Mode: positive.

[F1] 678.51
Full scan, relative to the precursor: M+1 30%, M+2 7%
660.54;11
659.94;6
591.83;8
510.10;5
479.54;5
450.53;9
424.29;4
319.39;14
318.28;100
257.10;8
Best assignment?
Ion formula probably C36H73NO8P+. A better scan would help confirm this. Retention time: 4064 s. CE 35.

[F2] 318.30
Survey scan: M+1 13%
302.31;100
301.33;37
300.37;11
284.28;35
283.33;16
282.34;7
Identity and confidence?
Ion formula probably C18H40NO3+. A better scan would help confirm this. Retention time: 4065 s. CE 35.

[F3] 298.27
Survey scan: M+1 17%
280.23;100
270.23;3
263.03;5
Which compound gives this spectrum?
Ion formula probably C18H36NO2+. Retention time: 4067 s. CE 35.

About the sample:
Listed for the study as a whole: food metagenome, blank sample
MS platform: LTQ-FT (Thermo Fisher Scientific)
Sample metadata: organism: food metagenome; food: Bread
Data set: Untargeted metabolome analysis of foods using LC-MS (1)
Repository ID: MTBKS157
